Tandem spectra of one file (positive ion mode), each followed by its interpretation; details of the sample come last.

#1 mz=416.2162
- VS (>50%): 154.0851 [C8H12NO2+] 126.0900 [C7H12NO+]
- S (15-50%): 301.1562 [C20H19N3+•] 116.0693 [C5H10NO2+] 273.1554
- M (4-15%): 126.1263 [C8H16N+] 303.1699 [C17H23N2O3+] 144.0821 274.1577 [C20H20N+] 302.1516 [C21H20NO+] 414.2242 227.1418 [C16H19O+] 414.1969 159.0944 391.0995 193.0969 [C10H13N2O2+] 227.1749 [C12H23N2O2+] 396.2487 133.1014 [C10H13+] 146.0615 370.1795 222.1606 363.1839 165.0657 [C8H9N2O2+] 285.1592 [C17H21N2O2+] 218.1361 278.0450 399.1891 [C22H27N2O5+] 409.2674 137.0724 245.0416 261.1240 [C14H17N2O3+] 319.1972 334.2021 [C19H28NO4+] 348.1760 374.6655
Tentative composition C22H30N3O5+. Elutes at 3.6 min.

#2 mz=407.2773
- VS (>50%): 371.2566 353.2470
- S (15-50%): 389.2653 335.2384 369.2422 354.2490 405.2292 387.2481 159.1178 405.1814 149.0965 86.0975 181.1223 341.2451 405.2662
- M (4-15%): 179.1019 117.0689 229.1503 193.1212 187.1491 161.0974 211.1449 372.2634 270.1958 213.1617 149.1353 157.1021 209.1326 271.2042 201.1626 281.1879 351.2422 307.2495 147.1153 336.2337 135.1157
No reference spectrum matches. No confident formula. Losses from the precursor: H2O to 389.2653, 2 H2O to 371.2566, 3 H2O to 353.2470. Small ions: 149.0965 C10H13O+. Elutes at 3.6 min.

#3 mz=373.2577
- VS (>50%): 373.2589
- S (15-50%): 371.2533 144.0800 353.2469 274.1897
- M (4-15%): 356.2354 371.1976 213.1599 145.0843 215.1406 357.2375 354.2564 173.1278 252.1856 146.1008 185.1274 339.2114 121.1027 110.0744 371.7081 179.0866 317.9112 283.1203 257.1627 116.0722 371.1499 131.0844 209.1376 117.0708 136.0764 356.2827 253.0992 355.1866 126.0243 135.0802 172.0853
Ion formula C21H33N4O2+; adduct and structure open. A better scan would help confirm this. Elutes at 3.6 min.

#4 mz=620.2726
- VS (>50%): 620.2776 [C29H42N5O8S+ precursor] 217.1334 [C13H17N2O+]
- S (15-50%): 245.1285 [C14H17N2O2+] 233.0949 247.1042 116.0708 [C5H10NO2+] 185.0925 [C8H13N2O3+] 167.0788 618.3524 360.1891 261.0890
- M (4-15%): 617.3228 505.2120 [C24H33N4O6S+] 136.0741 263.1395 340.1338 319.1658 617.3489 86.0979 358.1421 [C15H24N3O5S+] 617.2615 506.2132 602.2650 [C29H40N5O7S+] 170.0964 [C12H12N+] 229.1503 341.1387 301.1485 361.1924 459.2004 230.1154 505.1459 268.0945 360.1498 101.9179 199.0995 [C8H15N4S+] 359.1423
C29H42N5O8S+; most likely C29H41N5O8S as [M+H]+. No structure assigned. Likely class: Polypeptides. A better scan would help confirm this. Elutes at 3.6 min.
Ranked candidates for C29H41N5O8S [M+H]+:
  CSCCC(NC(=O)C(N)CCC(=O)O)C(=O)N1CCCC1C(=O)NC(Cc1ccccc1)C(=O)N1CCCC1C(=O)O (in silico) (21%)
  something else (79%)

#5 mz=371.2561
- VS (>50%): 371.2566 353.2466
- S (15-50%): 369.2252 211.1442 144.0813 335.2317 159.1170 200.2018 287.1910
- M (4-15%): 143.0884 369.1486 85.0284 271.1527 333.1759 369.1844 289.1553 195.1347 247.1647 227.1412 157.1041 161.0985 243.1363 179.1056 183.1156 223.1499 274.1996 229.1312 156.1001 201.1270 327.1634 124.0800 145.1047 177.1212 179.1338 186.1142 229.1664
Tentative composition C24H35O3+. Elutes at 3.7 min.

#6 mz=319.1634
- VS (>50%): 319.1642 [C17H23N2O4+ precursor] 166.0854 [C9H12NO2+] 148.0739 194.0816 [C10H12NO3+] 301.1544 [C17H21N2O3+]
- S (15-50%): 275.1790 303.1651 273.1591 [C16H21N2O2+] 293.1823 239.1657 168.1001 [C9H14NO2+] 196.0933 303.1301
- M (4-15%): 195.0831 176.1466 178.0857 [C10H12NO2+] 291.1711 [C16H23N2O3+] 302.1519 149.0780 259.1465 317.1464 136.0746 [C8H10NO+] 299.2386 221.1509 299.1429 150.0918 [C9H12NO+] 126.0910 [C7H12NO+] 99.0449 [C5H7O2+] 141.0969 106.0653 [C7H8N+] 317.1891 274.1703 159.0771 [C6H11N2O3+] 167.0922 176.0709 [C10H10NO2+] 306.1650
C17H23N2O4+; most likely C17H22N2O4 as [M+H]+. No structure assigned. Elutes at 3.7 min.

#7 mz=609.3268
- VS (>50%): 466.2293 [C26H32N3O5+] 609.3264 [C33H45N4O7+ precursor] 607.3133 467.2368 [C26H33N3O5+•]
- S (15-50%): 591.3188 [C33H43N4O6+] 343.1685 [C24H23O2+] 359.1585 [C19H23N2O5+] 157.1343 468.2482 344.1719 120.0795 [C8H10N+] 86.0991 592.3270 [C33H44N4O6+•] 299.1355 165.1052 606.3315 607.2576 166.0850 [C9H12NO2+] 247.0809 242.1458 349.2060 [C14H29N4O6+] 438.2073 [C20H30N4O7+•] 568.3959 299.2022 466.2753 477.2377 [C28H33N2O5+] 185.1264 [C9H17N2O2+] 345.1781 143.1219 301.1630 482.2251 [C26H32N3O6+] 324.7154
- M (4-15%): 130.0579 219.1439 [C8H19N4O3+] 602.0122 191.0870
C33H45N4O7+; most likely C33H44N4O7 as [M+H]+. No structure assigned. Likely class: Tetrapyrroles and derivatives. A better scan would help confirm this. Elutes at 3.7 min.

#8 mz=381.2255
- VS (>50%): 363.2156 [C21H31O5+] 193.1221 [C12H17O2+] 175.1110 [C12H15O+]
- S (15-50%): 364.2246 [C21H32O5+•] 345.1977 381.2222 [C21H33O6+ precursor] 147.1169 [C11H15+] 363.1803 379.1729 364.1960
- M (4-15%): 203.1053 [C13H15O2+] 379.2218 346.2057 108.0642 119.0847 [C9H11+] 176.1168 109.0650 [C7H9O+] 147.0830 281.1875 [C20H25O+] 221.1528 [C14H21O2+] 160.0921 173.0797 [C8H13O4+] 133.0608 259.1664 [C17H23O2+] 328.1974 315.7858 329.1818 123.0844 143.0483 [C10H7O+] 241.1483 179.0481 [C13H7O+] 302.9814 213.1231 379.1388 86.0576 124.0434
Tentative composition C21H33O6+. Elutes at 3.7 min.
Ranked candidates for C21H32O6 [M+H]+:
  C=CCC1OC(O)C2(CCCO2)C2(CCCO2)C2(CCCO2)C12CCCO2 (15%)
  something else (85%)

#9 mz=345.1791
- VS (>50%): 230.1167 [C14H16NO2+] 202.1209 [C13H16NO+]
- S (15-50%): 231.1158 [C18H15+] 345.1757 [C19H25N2O4+ precursor] 343.1613
- M (4-15%): 203.1234 131.0490 [C9H7O+] 291.1935 307.1898 228.1010 [C14H14NO2+] 160.1257 116.0702 [C5H10NO2+] 200.1038 343.1142 253.1911 86.0993 209.0860 142.1241 327.2107 329.1851 343.2251
- W (<4%): 135.0793 311.2198 183.1068 301.0955 310.2061 125.8940 135.1157 307.1541 189.0900 211.1161 245.1379 243.1826 261.1865 235.1272 277.1031
C19H25N2O4+; most likely C19H24N2O4 as [M+H]+. No structure assigned. Elutes at 3.7 min.
Ranked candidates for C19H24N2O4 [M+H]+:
  CC(C)C(NC(=O)C=Cc1ccccc1)C(=O)N1CCCC1C(=O)O (16%)
  O=C(O)C1CCCN1C(=O)C1CCCN1C(=O)CCc1ccccc1 (in silico) (7%)
  something else (77%)

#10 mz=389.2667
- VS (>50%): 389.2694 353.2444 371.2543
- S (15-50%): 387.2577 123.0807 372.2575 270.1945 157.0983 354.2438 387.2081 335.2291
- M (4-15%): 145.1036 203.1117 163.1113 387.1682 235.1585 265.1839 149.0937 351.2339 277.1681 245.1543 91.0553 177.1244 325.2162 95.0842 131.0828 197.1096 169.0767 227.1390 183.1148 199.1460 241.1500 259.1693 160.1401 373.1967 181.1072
C24H37O4+; most likely C24H36O4 as [M+H]+. No structure assigned. Elutes at 3.7 min.

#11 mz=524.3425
- VS (>50%): 524.3432 [C26H46N5O6+ precursor] 169.1320 [C9H17N2O+] 409.2821
- S (15-50%): 312.1905 [C15H26N3O4+] 197.1256 [C8H15N5O+•] 120.0812 [C8H10N+] 116.0729 310.2104 [C16H28N3O3+]
- M (4-15%): 200.1361 381.2876 171.1070 213.1560 521.5811 303.1753 86.0961 [C5H12N+] 129.1017 [C6H13N2O+] 521.2939 313.1973 [C15H27N3O4+•] 215.1418 [C15H19O+] 253.1973 245.1823 198.1226 [C9H16N3O2+] 522.7212 521.3525 385.1812 156.0807 [C11H10N+] 521.2031 410.2800 [C25H36N3O2+] 521.7926 180.1027 [C10H14NO2+] 333.6690 409.1771 263.1273 250.1337 [C16H16N3+] 413.3030 507.2349
Tentative composition C26H46N5O6+. Elutes at 3.7 min.
Ranked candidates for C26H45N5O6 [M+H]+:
  CC(C)CC(NC(=O)C(N)C(C)C)C(=O)N1CCCC1C(=O)NC(C(=O)N1CCCC1C(=O)O)C(C)C (21%)
  something else (79%)

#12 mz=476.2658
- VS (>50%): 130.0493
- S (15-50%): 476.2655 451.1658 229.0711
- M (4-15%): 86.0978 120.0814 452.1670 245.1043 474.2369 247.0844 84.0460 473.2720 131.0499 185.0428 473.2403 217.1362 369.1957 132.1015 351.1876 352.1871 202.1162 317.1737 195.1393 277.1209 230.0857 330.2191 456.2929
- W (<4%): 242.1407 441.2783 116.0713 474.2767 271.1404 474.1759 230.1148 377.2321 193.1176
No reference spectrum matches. No confident formula. Small ions: 130.0493 C5H8NO3+, 120.0814 C8H10N+. Elutes at 3.8 min.

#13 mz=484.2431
- VS (>50%): 359.1604 484.2433 [C26H34N3O6+ precursor]
- S (15-50%): 360.1639
- M (4-15%): 226.1062 [C11H16NO4+] 281.1275 [C17H17N2O2+] 203.0466 482.3122 155.0818 [C7H11N2O2+] 243.0886 116.0734 159.0906 [C10H11N2+] 447.3134 269.1269 [C16H17N2O2+] 157.1010 [C12H13+] 307.1986 465.2907 299.1396 [C17H19N2O3+] 481.2601 361.1222 403.2494 204.0528 227.0478 381.2734 449.2040 [C26H29N2O5+] 207.1229 [C9H19O5+] 261.0804 269.1898 [C19H25O+] 354.6664 242.1405 349.1618 [C19H25O6+] 353.7103 400.2248 [C22H30N3O4+] 341.1454 419.2888 445.1086 481.7483
Tentative composition C26H34N3O6+. This spectrum alone may not be enough to confirm it. Elutes at 3.8 min.

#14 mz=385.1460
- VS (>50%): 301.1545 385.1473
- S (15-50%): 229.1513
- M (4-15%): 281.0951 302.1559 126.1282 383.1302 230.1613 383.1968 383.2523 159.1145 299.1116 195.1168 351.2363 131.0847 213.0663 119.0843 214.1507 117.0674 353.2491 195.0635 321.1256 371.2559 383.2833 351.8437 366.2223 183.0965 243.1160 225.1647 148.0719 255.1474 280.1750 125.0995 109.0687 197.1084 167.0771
Tentative composition C16H26NaO9+. A better scan would help confirm this. Much of the strong signal is not assigned to this ion. Elutes at 3.8 min.

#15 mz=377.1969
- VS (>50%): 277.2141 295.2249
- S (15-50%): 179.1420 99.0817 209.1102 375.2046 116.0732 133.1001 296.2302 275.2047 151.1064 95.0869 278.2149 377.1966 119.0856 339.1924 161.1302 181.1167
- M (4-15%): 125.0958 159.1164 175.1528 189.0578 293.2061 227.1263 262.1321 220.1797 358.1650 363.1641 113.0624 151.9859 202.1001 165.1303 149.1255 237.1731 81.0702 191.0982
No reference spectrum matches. No confident formula. Small ions: 159.1164 C12H15+, 151.1064 C5H15N2O3+, 119.0856 C9H11+, 81.0702 C6H9+. Elutes at 3.8 min.

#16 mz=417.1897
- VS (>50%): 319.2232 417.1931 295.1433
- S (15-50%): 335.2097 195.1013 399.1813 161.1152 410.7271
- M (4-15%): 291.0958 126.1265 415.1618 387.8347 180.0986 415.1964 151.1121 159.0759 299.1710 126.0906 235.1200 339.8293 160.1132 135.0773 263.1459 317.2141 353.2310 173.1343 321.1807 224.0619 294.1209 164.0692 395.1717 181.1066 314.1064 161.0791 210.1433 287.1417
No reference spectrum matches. No confident formula. Losses from the precursor: H2O to 399.1813. Small ions: 151.1121 C10H15O+, 126.1265 C8H16N+. Elutes at 3.9 min.

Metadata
Species: Mus musculus
Acquired on: maXis
Preparation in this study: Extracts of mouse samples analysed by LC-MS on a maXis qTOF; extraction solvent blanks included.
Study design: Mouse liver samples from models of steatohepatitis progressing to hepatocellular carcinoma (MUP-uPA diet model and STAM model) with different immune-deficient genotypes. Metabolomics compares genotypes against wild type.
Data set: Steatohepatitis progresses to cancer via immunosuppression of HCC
